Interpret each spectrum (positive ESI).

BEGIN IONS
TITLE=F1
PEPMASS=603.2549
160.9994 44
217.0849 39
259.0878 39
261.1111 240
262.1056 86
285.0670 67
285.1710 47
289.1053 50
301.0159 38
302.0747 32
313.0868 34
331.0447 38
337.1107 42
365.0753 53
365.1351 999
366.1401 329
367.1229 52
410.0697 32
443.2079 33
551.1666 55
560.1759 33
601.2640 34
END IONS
Formula candidates: C28H44O12P+, score 0.10. Retention time: 1.8 min.

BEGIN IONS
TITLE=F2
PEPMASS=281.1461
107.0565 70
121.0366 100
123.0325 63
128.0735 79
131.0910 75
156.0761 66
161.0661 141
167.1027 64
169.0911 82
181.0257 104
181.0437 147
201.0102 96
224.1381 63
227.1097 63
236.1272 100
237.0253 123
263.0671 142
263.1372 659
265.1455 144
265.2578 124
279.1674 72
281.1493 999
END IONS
Formula candidates: C14H21N2O4+, score 0.31. Neutral losses: H2O to 263.1372, CH3NO to 236.1272. Retention time: 2.9 min.

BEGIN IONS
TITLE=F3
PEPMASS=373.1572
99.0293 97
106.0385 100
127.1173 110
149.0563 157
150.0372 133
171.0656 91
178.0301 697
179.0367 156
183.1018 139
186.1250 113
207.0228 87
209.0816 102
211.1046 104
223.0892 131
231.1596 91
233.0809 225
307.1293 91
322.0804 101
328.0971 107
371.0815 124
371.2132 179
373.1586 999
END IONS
[M+H]+ of C20H24N2O3S; best candidate, uncertain: Desacetyldiltiazem, COc1ccc(C2Sc3ccccc3N(CCN(C)C)C(=O)C2O)cc1. (p = 0.64). Retention time: 3.4 min.
Possible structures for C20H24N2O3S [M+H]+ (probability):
Desacetyldiltiazem, COc1ccc(C2Sc3ccccc3N(CCN(C)C)C(=O)C2O)cc1 (0.64)
not listed (0.36)
Peak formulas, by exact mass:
150.0372: C8H8NS+
183.1018: C10H15O3+
207.0228: C9H7N2O2S+
307.1293: C19H19N2S+ loss of CH6O3
328.0971: C18H18NO3S+ loss of C2H7N
373.1586: C20H25N2O3S+ (precursor)

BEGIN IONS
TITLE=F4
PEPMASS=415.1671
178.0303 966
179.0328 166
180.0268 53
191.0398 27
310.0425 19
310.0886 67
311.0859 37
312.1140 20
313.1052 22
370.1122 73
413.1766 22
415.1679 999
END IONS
[M+H]+ of C22H26N2O4S, probably Diltiazem, COc1ccc(C2Sc3ccccc3N(CCN(C)C)C(=O)C2OC(C)=O)cc1. Likely class: Benzothiazepines. (p = 0.85). Retention time: 3.8 min.
Possible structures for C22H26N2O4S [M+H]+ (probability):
Diltiazem, COc1ccc(C2Sc3ccccc3N(CCN(C)C)C(=O)C2OC(C)=O)cc1 (0.85)
not listed (0.15)
Peak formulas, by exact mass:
310.0886: C18H16NO2S+
370.1122: C20H20NO4S+ loss of C2H7N
415.1679: C22H27N2O4S+ (precursor)

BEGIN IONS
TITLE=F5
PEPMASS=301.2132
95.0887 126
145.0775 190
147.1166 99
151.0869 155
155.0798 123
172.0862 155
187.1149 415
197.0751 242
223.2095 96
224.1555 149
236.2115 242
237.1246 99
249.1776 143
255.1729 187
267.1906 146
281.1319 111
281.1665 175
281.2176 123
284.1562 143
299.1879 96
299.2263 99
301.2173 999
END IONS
Ion formula C18H30NaO2+; adduct and structure open. Another ion of the same compound would help confirm this. Retention time: 5.8 min.

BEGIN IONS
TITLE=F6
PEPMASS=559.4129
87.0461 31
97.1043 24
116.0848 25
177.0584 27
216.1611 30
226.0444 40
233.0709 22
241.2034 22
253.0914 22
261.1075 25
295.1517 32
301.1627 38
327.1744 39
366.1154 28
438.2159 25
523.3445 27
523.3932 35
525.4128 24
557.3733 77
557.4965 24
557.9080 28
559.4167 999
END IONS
Neutral losses: 2 H2O to 523.3932. Retention time: 7.6 min.

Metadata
Species: Homo sapiens
MS platform: maXis
This injection: method: reverse phase C18, positive ESI, maXis II; treatment: decomposition of donor body outdoors; material: skin swab; extract: 80% methanol; clinical group: deceased
Title: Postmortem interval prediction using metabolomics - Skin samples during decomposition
